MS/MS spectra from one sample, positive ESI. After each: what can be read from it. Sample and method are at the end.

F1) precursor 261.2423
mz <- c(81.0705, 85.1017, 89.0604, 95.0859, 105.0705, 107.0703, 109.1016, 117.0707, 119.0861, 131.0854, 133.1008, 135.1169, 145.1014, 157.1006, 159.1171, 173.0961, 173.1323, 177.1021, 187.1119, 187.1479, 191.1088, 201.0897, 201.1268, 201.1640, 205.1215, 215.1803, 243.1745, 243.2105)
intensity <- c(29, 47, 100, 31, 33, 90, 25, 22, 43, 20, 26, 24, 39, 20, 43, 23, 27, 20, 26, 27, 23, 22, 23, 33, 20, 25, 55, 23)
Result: Ion C15H33O3+, likely [M+H]+ of C15H32O3; structure open. Retention 10.7 min.

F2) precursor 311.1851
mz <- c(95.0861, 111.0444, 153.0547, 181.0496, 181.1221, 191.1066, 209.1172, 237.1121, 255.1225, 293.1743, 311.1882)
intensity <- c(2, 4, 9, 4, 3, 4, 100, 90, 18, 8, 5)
ann <- c(NA, "C6H7O2+", "C8H9O3+", "C9H9O4+", NA, "C12H15O2+", "C12H17O3+", "C13H17O4+ (C4H10O lost)", "C13H19O5+ (C4H8 lost)", NA, "C17H27O5+ (precursor)")
Result: Ion C17H27O5+, likely [M+H]+ of C17H26O5; structure open. Estimated probability 0.83. Retention 10.7 min.

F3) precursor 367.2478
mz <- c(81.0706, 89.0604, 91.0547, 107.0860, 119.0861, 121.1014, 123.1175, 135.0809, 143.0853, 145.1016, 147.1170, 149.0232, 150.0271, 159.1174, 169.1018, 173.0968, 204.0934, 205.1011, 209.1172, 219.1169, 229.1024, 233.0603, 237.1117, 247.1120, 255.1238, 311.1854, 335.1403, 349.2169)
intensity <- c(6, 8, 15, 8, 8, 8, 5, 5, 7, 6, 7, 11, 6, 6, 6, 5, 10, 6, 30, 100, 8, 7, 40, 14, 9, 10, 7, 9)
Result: Tentative composition C21H35O5+. This scan alone may not settle the call. Retention 10.7 min.

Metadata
Source given for the study: environmental samples
Mass spectrometer: Q Exactive
Preparation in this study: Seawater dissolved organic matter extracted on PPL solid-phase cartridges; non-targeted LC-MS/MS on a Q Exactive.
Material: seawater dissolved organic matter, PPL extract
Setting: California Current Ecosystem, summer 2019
Extract: PPL solid-phase extraction
Dataset: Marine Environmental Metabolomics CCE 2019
Keywords: Metabolomics, Dissolved Organic Matter, DOM, Environmental Metabolomics, California Current Ecosystem
